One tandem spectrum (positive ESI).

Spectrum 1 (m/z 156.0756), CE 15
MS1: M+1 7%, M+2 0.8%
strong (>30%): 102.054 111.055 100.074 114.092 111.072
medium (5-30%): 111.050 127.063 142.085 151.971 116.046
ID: Precursor loses CH3NO to 111.055. Fragments with one fitting formula: 102.054 C4H8NO2+. Formula: undetermined. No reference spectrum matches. It comes off at 0.7 min.

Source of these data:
Instrument: Waters SYNAPT G2-S
